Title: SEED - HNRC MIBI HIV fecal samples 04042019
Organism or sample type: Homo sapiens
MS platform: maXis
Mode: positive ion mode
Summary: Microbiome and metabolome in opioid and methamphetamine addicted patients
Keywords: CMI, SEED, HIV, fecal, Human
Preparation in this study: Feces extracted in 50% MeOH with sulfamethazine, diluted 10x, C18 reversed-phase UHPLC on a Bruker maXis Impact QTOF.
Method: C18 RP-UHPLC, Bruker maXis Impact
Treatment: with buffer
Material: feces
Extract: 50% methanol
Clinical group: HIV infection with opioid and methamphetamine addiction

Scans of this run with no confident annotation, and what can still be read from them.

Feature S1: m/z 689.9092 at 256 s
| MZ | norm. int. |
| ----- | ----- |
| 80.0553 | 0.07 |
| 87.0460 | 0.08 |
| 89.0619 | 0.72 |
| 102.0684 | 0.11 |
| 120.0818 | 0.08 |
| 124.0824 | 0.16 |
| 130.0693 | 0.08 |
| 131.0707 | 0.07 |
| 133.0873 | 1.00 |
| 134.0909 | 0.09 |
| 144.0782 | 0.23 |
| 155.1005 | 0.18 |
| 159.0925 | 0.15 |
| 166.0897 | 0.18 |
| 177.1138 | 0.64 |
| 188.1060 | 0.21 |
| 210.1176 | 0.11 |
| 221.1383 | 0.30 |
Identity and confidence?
Low-mass fragments fit 120.0818 C8H10N+, 89.0619 C4H9O2+, 87.0460 C4H7O2+. Possible markers: 89.0619 (polyethylene glycol unit). No formula scored well. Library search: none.

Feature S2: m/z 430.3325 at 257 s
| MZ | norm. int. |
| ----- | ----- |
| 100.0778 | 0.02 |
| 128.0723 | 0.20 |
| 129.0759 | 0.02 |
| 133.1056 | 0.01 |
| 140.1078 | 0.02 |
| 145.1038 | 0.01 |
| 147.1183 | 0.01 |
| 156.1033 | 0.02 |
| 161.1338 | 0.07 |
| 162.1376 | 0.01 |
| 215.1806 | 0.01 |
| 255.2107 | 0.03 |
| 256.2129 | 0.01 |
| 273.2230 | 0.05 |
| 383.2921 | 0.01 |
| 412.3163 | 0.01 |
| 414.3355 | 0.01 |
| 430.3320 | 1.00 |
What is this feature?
C27H44NO3+; most likely C27H43NO3 as [M+H]+. No structure assigned. Likely class: Steroids and steroid derivatives.
Peaks: 100.0778 C5H10NO+; 128.0723 C6H10NO2+; 140.1078 C8H14NO+; 147.1183 C11H15+; 156.1033 C8H14NO2+; 161.1338 C12H17+; 215.1806 C16H23+; 255.2107 C19H27+ (C8H17NO3 lost); 273.2230 C19H29O+ (C8H15NO2 lost); 430.3320 C27H44NO3+ precursor

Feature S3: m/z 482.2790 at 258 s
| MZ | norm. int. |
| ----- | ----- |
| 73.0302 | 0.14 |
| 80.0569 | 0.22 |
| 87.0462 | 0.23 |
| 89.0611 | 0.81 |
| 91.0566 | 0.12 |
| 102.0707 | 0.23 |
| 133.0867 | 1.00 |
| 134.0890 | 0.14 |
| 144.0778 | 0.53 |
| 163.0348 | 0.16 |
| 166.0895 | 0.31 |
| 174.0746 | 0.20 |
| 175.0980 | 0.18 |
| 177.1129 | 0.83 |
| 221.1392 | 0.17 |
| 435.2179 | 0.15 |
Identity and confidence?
Low-mass fragments fit 89.0611 C4H9O2+, 87.0462 C4H7O2+, 73.0302 C3H5O2+. Possible markers: 89.0611 (polyethylene glycol unit). No formula scored well. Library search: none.

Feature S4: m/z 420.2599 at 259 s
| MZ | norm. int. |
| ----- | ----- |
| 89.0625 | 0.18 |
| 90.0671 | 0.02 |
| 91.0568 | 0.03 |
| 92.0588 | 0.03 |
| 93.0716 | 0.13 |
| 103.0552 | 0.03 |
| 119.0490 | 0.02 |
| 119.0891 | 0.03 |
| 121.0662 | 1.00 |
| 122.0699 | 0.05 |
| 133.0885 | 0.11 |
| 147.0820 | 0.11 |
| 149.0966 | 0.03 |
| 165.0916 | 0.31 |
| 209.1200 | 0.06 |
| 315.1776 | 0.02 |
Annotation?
[M+NH4]+ of C20H34O8, probably OCCOCCOCCOCCOCCOCCOCCOc1ccccc1. Likely class: Phenol ethers.
Peaks: 93.0716 C7H9+; 121.0662 C8H9O+ (*CCOc1ccccc1); 147.0820 C10H11O+; 165.0916 C10H13O2+ (*CCOCCOc1ccccc1); 209.1200 C12H17O3+ (*CCOCCOCCOc1ccccc1)
Candidates for C20H34O8 [M+NH4]+, with the chance of each: OCCOCCOCCOCCOCCOCCOCCOc1ccccc1: 0.77; none of these: 0.23

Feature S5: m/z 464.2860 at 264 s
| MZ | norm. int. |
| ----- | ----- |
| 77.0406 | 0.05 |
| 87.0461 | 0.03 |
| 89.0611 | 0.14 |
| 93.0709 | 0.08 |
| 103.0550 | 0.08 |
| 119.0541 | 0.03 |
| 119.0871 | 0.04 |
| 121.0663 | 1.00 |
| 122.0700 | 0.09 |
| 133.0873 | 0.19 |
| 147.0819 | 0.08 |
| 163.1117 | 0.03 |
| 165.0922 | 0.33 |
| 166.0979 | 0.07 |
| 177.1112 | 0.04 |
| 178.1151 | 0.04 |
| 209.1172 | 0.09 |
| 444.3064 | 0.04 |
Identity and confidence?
Tentatively OCCOCCOCCOCCOCCOCCOCCOCCOc1ccccc1 (C22H38O9, [M+NH4]+).
Peaks: 77.0406 C6H5+; 89.0611 C4H9O2+; 93.0709 C7H9+; 103.0550 C8H7+; 119.0871 C9H11+; 121.0663 C8H9O+; 133.0873 C6H13O3+; 147.0819 C10H11O+; 165.0922 C10H13O2+; 209.1172 C12H17O3+
Candidates for C22H38O9 [M+NH4]+, with the chance of each: OCCOCCOCCOCCOCCOCCOCCOCCOc1ccccc1: 0.66; none of these: 0.34

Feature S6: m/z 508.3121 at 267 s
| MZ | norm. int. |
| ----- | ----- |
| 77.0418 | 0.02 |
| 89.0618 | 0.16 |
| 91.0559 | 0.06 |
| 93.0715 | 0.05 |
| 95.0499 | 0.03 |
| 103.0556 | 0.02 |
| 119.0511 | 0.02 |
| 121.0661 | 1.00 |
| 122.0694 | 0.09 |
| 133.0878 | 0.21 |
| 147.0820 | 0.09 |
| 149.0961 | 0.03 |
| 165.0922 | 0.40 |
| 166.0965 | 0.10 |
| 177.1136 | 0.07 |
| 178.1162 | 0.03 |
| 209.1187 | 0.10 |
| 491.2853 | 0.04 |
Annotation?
[M+NH4]+ of C24H42O10, probably OCCOCCOCCOCCOCCOCCOCCOCCOCCOc1ccccc1.
Peaks: 89.0618 C4H9O2+ (*CCOCCO); 91.0559 C7H7+; 93.0715 C7H9+; 121.0661 C8H9O+ (*CCOc1ccccc1); 133.0878 C6H13O3+ (*CCOCCOCCO); 147.0820 C10H11O+; 165.0922 C10H13O2+ (*CCOCCOc1ccccc1); 177.1136 C8H17O4+ (*CCOCCOCCOCCO); 209.1187 C12H17O3+ (*CCOCCOCCOc1ccccc1); 491.2853 C24H43O10+ (NH3 lost)
Candidates for C24H42O10 [M+NH4]+, with the chance of each: OCCOCCOCCOCCOCCOCCOCCOCCOCCOc1ccccc1: 0.75; none of these: 0.25

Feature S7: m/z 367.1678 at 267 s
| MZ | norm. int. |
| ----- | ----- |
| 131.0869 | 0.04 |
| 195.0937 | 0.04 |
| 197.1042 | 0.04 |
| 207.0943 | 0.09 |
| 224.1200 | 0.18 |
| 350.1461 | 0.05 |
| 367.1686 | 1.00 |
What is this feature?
[M+H]+ of C22H18N6, probably Rilpivirine, Cc1cc(C=CC#N)cc(C)c1Nc1ccnc(Nc2ccc(C#N)cc2)n1.
Peaks: 131.0869 C10H11+; 195.0937 C13H11N2+ (C9H8N4 lost); 207.0943 C14H11N2+ (C8H8N4 lost); 224.1200 C14H14N3+ (C8H5N3 lost); 367.1686 C22H19N6+ precursor
Candidates for C22H18N6 [M+H]+, with the chance of each: Rilpivirine, Cc1cc(C=CC#N)cc(C)c1Nc1ccnc(Nc2ccc(C#N)cc2)n1: 0.71; none of these: 0.29

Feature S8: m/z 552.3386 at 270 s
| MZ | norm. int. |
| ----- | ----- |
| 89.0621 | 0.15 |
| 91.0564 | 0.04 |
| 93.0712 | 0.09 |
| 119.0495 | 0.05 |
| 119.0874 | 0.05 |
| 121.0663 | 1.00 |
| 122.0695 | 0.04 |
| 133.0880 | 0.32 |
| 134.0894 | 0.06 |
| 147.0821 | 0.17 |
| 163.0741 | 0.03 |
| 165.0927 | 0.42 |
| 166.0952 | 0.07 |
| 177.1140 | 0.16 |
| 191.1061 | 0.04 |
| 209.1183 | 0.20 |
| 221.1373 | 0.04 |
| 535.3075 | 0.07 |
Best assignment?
[M+NH4]+ of C26H46O11, probably OCCOCCOCCOCCOCCOCCOCCOCCOCCOCCOc1ccccc1. Likely class: Phenol ethers.
Peaks: 91.0564 C7H7+; 93.0712 C7H9+; 119.0495 C8H7O+; 119.0874 C9H11+; 121.0663 C8H9O+ (*CCOc1ccccc1); 133.0880 C6H13O3+ (*CCOCCOCCO); 147.0821 C10H11O+; 165.0927 C10H13O2+ (*CCOCCOc1ccccc1); 177.1140 C8H17O4+ (*CCOCCOCCOCCO); 209.1183 C12H17O3+ (*CCOCCOCCOc1ccccc1)
Candidates for C26H46O11 [M+NH4]+, with the chance of each: OCCOCCOCCOCCOCCOCCOCCOCCOCCOCCOc1ccccc1: 0.73; none of these: 0.27

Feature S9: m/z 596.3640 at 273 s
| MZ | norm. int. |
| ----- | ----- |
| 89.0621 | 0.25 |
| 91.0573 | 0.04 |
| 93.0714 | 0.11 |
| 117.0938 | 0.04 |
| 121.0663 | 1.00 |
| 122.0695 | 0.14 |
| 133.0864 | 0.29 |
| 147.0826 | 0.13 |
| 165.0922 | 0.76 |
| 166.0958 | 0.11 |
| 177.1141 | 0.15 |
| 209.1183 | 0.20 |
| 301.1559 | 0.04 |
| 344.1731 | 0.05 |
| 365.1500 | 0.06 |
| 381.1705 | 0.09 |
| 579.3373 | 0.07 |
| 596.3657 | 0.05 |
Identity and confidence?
[M+NH4]+ of C28H50O12, probably OCCOCCOCCOCCOCCOCCOCCOCCOCCOCCOCCOc1ccccc1.
Peaks: 93.0714 C7H9+; 121.0663 C8H9O+ (*CCOc1ccccc1); 133.0864 C6H13O3+ (*CCOCCOCCO); 147.0826 C10H11O+; 165.0922 C10H13O2+ (*CCOCCOc1ccccc1); 177.1141 C8H17O4+ (*CCOCCOCCOCCO); 209.1183 C12H17O3+ (*CCOCCOCCOc1ccccc1); 365.1500 C15H25O10+; 579.3373 C28H51O12+ (NH3 lost); 596.3657 C28H54NO12+ precursor
Candidates for C28H50O12 [M+NH4]+, with the chance of each: OCCOCCOCCOCCOCCOCCOCCOCCOCCOCCOCCOc1ccccc1: 0.74; none of these: 0.26

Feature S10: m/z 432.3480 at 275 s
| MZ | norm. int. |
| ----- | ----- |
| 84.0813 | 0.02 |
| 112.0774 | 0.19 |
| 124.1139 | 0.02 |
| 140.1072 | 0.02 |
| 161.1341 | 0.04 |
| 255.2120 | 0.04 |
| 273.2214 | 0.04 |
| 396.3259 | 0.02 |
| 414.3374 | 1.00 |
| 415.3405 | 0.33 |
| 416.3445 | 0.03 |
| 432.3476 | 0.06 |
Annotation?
[M+H]+ of C27H45NO3; a weak lead is CC1CNC2C(C)C3C(CC4C5CCC6CC(O)CCC6(C)C5CCC43C)OC2(O)C1 or something close to it. Likely class: Steroids and steroid derivatives.
Peaks: 112.0774 C6H10NO+; 255.2120 C19H27+ (C8H19NO3 lost); 414.3374 C27H44NO2+ (H2O lost); 432.3476 C27H46NO3+ precursor
Candidates for C27H45NO3 [M+H]+, with the chance of each: CC1CNC2C(C)C3C(CC4C5CCC6CC(O)CCC6(C)C5CCC43C)OC2(O)C1: 0.35; CC1CNC2(CC1O)OC1CC3C4CCC5CC(O)CCC5(C)C4CCC3(C)C1C2C: 0.06; Peimine, CC1CCC2N(C1)CC1C3CC4C(CC(O)C5CC(O)CCC54C)C3CCC1C2(C)O: 0.03; none of these: 0.56

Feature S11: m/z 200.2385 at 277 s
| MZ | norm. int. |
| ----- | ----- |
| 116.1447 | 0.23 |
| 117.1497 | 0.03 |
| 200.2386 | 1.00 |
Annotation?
The ion is C13H30N+.
Peaks: 116.1447 C7H18N+ (C6H12 lost); 200.2386 C13H30N+ precursor

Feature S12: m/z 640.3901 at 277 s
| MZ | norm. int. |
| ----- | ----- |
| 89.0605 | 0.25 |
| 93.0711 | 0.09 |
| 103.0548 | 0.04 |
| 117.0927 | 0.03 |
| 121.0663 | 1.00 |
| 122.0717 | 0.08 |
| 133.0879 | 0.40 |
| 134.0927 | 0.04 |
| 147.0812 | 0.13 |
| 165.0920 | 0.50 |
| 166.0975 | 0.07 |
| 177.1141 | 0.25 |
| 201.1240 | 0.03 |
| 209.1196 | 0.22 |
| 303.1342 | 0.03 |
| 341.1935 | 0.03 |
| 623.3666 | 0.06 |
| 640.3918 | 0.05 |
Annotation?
[M+NH4]+ of C30H54O13, probably OCCOCCOCCOCCOCCOCCOCCOCCOCCOCCOCCOCCOc1ccccc1.
Peaks: 89.0605 C4H9O2+ (*CCOCCO); 93.0711 C7H9+; 103.0548 C8H7+; 121.0663 C8H9O+ (*CCOc1ccccc1); 133.0879 C6H13O3+ (*CCOCCOCCO); 147.0812 C10H11O+; 165.0920 C10H13O2+ (*CCOCCOc1ccccc1); 177.1141 C8H17O4+ (*CCOCCOCCOCCO); 209.1196 C12H17O3+ (*CCOCCOCCOc1ccccc1); 623.3666 C30H55O13+ (NH3 lost); 640.3918 C30H58NO13+ precursor
Candidates for C30H54O13 [M+NH4]+, with the chance of each: OCCOCCOCCOCCOCCOCCOCCOCCOCCOCCOCCOCCOc1ccccc1: 0.73; none of these: 0.27

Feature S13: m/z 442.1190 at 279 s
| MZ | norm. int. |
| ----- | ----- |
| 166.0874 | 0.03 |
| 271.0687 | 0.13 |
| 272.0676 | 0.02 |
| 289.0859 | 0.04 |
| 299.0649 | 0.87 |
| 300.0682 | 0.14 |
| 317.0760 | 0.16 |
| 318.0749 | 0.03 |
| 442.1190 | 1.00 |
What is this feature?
[M+Na]+ of C20H19F2N3O5, probably Dolutegravir, CC1CCOC2Cn3cc(C(=O)NCc4ccc(F)cc4F)c(=O)c(O)c3C(=O)N12.
Candidates for C20H19F2N3O5 [M+Na]+, with the chance of each: Dolutegravir, CC1CCOC2Cn3cc(C(=O)NCc4ccc(F)cc4F)c(=O)c(O)c3C(=O)N12: 0.87; none of these: 0.13

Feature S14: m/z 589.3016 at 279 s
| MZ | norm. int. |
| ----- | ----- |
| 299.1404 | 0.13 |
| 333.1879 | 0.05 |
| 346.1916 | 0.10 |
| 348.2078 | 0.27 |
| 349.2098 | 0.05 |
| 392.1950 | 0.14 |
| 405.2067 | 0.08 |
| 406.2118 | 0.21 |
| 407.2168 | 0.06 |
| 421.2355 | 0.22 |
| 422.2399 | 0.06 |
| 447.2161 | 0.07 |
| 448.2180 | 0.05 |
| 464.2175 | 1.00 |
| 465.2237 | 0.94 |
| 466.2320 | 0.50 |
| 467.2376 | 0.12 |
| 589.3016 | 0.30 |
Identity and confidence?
C33H41N4O6+; most likely C33H40N4O6 as [M+H]+. No structure assigned. Likely class: Tetrapyrroles and derivatives.
Peaks: 299.1404 C17H19N2O3+; 333.1879 C23H25O2+; 348.2078 C22H26N3O+; 421.2355 C22H33N2O6+ (C11H8N2 lost); 447.2161 C28H31O5+ (C5H10N4O lost); 464.2175 C26H30N3O5+ (C7H11NO lost); 465.2237 C30H29N2O3+ (C3H12N2O3 lost); 589.3016 C33H41N4O6+ precursor
Candidates for C33H40N4O6 [M+H]+, with the chance of each: CC=C1C(=CC2=NC(=Cc3[nH]c(CC4NC(=O)C(CC)=C4C)c(C)c3CCC(=O)O)C(CCC(=O)O)=C2C)NC(=O)C1C (in silico): 0.13; none of these: 0.87

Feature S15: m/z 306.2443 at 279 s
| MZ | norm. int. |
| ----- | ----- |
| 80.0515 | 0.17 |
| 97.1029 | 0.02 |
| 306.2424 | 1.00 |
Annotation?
The ion is C19H32NO2+.
Peaks: 80.0515 C5H6N+; 97.1029 C7H13+; 306.2424 C19H32NO2+ precursor

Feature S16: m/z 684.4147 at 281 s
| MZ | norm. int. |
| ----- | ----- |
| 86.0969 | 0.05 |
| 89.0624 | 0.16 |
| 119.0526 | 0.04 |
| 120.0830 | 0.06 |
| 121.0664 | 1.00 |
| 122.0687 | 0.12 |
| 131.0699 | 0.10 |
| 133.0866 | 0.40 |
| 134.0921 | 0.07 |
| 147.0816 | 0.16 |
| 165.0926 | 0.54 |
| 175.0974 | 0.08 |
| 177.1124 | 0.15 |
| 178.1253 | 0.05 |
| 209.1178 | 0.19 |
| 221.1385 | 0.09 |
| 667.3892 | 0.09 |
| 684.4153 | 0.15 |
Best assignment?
Tentatively OCCOCCOCCOCCOCCOCCOCCOCCOCCOCCOCCOCCOCCOc1ccccc1 (C32H58O14, [M+NH4]+).
Peaks: 121.0664 C8H9O+; 131.0699 C6H11O3+; 133.0866 C6H13O3+; 147.0816 C10H11O+; 165.0926 C10H13O2+; 175.0974 C8H15O4+; 177.1124 C8H17O4+; 178.1253 C11H16NO+; 209.1178 C12H17O3+; 221.1385 C10H21O5+; 667.3892 C32H59O14+ (NH3 lost); 684.4153 C32H62NO14+ precursor
Candidates for C32H58O14 [M+NH4]+, with the chance of each: OCCOCCOCCOCCOCCOCCOCCOCCOCCOCCOCCOCCOCCOc1ccccc1: 0.58; none of these: 0.42

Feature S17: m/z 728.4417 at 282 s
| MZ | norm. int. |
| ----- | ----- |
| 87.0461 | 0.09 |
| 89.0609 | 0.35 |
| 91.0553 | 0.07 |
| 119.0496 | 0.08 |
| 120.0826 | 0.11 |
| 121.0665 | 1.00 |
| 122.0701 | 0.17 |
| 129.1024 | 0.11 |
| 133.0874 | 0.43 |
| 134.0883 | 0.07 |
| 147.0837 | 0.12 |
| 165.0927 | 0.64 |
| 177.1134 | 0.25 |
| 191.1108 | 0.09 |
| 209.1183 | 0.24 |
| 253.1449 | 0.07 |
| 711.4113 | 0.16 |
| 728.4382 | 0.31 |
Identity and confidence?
Tentatively OCCOCCOCCOCCOCCOCCOCCOCCOCCOCCOCCOCCOCCOCCOc1ccccc1 (C34H62O15, [M+NH4]+).
Peaks: 87.0461 C4H7O2+; 89.0609 C4H9O2+; 91.0553 C7H7+; 119.0496 C8H7O+; 121.0665 C8H9O+; 133.0874 C6H13O3+; 165.0927 C10H13O2+; 177.1134 C8H17O4+; 209.1183 C12H17O3+; 253.1449 C14H21O4+
Candidates for C34H62O15 [M+NH4]+, with the chance of each: OCCOCCOCCOCCOCCOCCOCCOCCOCCOCCOCCOCCOCCOCCOc1ccccc1: 0.61; none of these: 0.39

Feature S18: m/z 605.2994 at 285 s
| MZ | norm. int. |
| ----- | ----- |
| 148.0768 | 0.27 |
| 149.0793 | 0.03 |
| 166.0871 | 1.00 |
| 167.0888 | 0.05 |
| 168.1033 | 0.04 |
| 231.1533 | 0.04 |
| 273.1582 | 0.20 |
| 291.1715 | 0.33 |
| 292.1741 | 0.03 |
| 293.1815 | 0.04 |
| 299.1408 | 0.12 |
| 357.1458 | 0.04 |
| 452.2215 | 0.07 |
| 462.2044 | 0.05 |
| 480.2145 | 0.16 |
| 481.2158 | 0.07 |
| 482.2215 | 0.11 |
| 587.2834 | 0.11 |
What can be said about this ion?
C33H41N4O7+; most likely C33H40N4O7 as [M+H]+. No structure assigned.
Peaks: 148.0768 C9H10NO+; 166.0871 C9H12NO2+; 273.1582 C11H21N4O4+; 291.1715 C16H23N2O3+; 299.1408 C17H19N2O3+; 462.2044 C26H28N3O5+ (C7H13NO2 lost); 480.2145 C26H30N3O6+ (C7H11NO lost); 482.2215 C27H32NO7+ (C6H9N3 lost)

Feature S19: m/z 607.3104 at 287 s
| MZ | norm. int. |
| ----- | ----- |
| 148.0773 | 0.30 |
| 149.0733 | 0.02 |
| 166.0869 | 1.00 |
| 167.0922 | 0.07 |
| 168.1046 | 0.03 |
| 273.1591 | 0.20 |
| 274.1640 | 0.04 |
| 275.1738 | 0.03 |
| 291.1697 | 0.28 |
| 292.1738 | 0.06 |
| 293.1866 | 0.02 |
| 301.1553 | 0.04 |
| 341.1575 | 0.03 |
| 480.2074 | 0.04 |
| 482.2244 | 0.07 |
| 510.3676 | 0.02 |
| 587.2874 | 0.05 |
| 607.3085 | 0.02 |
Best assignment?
C33H43N4O7+; most likely C33H42N4O7 as [M+H]+. No structure assigned. A better scan would help confirm this.
Peaks: 148.0773 C9H10NO+; 166.0869 C9H12NO2+

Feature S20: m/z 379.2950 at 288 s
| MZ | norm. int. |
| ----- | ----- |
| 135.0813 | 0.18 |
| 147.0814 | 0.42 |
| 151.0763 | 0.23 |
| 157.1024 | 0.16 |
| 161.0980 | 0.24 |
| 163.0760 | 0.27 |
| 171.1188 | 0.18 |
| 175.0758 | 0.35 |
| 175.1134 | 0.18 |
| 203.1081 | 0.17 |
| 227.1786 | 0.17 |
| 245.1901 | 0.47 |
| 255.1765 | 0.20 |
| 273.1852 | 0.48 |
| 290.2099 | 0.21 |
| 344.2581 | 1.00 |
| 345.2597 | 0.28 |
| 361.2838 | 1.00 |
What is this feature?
C22H39N2O3+; most likely C22H38N2O3 as [M+H]+. No structure assigned.
Peaks: 135.0813 C9H11O+; 147.0814 C10H11O+; 151.0763 C9H11O2+; 157.1024 C12H13+; 161.0980 C11H13O+; 163.0760 C10H11O2+; 171.1188 C13H15+; 175.0758 C11H11O2+; 175.1134 C12H15O+; 203.1081 C13H15O2+ (C9H24N2O lost); 227.1786 C12H23N2O2+ (C10H16O lost); 245.1901 C17H25O+ (C5H14N2O2 lost); 344.2581 C22H34NO2+ (H2O + NH3 lost)

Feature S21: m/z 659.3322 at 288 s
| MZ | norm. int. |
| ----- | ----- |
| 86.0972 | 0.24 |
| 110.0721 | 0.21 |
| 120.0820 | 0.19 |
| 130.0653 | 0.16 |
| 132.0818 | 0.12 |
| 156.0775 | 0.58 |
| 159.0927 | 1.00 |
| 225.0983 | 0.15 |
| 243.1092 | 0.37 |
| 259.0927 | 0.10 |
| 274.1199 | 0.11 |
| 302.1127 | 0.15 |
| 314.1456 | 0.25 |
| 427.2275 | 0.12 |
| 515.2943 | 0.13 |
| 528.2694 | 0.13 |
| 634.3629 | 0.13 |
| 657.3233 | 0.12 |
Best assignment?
Low-mass fragments fit 132.0818 C9H10N+, 120.0820 C8H10N+, 86.0972 C5H12N+. Possible markers: 120.0820 (phenylalanine immonium), 86.0972 (leucine or isoleucine immonium). No formula scored well. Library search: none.

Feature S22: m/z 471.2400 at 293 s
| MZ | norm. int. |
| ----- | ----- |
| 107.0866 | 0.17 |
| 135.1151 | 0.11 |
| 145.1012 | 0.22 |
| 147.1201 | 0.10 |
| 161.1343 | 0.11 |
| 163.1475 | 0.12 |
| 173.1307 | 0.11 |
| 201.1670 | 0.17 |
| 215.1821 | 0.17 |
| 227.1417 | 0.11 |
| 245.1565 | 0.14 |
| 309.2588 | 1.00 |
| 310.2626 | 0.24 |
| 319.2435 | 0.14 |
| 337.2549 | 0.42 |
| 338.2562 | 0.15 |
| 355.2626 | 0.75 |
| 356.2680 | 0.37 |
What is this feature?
C24H39O7S+; most likely C24H38O7S as [M+H]+. No structure assigned.

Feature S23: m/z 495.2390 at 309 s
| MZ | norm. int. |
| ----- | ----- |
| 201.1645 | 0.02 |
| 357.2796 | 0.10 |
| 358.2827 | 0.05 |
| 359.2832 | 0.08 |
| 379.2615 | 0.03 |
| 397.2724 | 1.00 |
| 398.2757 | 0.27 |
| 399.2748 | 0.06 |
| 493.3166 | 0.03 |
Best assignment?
[M+Na]+ of C24H40O7S; probably Ursodeoxycholic acid 3-sulfate, CC(CCC(=O)O)C1CCC2C3C(O)CC4CC(OS(=O)(=O)O)CCC4(C)C3CCC12C or a near isomer. Likely class: Steroids and steroid derivatives.
Peaks: 357.2796 C22H38NaO2+ (C2H2O5S lost); 359.2832 C20H39O5+ (C4HNaO2S lost); 397.2724 C24H38NaO3+ (H2O4S lost)
Candidates for C24H40O7S [M+Na]+, with the chance of each: CC(CCC(=O)O)C1CCC2C3CCC4CC(OS(=O)(=O)O)CCC4(C)C3CC(O)C12C: 0.10; deoxycholic acid 12-sulfate, CC(CCC(=O)O)C1CCC2C3CCC4CC(O)CCC4(C)C3CC(OS(=O)(=O)O)C12C: 0.05; Ursodeoxycholic acid 3-sulfate, CC(CCC(=O)O)C1CCC2C3C(O)CC4CC(OS(=O)(=O)O)CCC4(C)C3CCC12C: 0.04; none of these: 0.81

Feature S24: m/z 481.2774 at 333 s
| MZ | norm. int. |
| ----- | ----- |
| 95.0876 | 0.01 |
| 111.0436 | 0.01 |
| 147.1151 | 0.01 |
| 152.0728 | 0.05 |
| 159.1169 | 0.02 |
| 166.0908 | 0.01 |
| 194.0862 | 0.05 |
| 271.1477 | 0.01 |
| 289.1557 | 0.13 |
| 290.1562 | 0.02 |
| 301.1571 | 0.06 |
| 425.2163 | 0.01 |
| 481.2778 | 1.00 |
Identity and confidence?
The ion is C24H42NaO8+. This ion alone may not settle the call.

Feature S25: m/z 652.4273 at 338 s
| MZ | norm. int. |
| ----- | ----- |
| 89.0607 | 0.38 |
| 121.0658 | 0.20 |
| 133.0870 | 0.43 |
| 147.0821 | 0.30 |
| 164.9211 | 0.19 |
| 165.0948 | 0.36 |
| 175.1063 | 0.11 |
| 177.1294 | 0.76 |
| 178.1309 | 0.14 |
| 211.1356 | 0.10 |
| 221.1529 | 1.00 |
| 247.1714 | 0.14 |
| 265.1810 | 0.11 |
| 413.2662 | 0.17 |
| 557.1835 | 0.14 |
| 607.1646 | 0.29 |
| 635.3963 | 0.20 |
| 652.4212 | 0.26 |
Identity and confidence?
C32H62NO12+; most likely C32H58O12 as [M+NH4]+. No structure assigned.
Peaks: 89.0607 C4H9O2+; 121.0658 C8H9O+; 133.0870 C6H13O3+; 147.0821 C10H11O+; 177.1294 C12H17O+; 211.1356 C12H19O3+; 247.1714 C16H23O2+; 265.1810 C16H25O3+
Candidates for C32H58O12 [M+NH4]+, with the chance of each: CC(C)(C)c1ccc(OCCOCCOCCOCCOCCOCCOCCOCCOCCOCCOCCO)cc1 (in silico): 0.22; none of these: 0.78
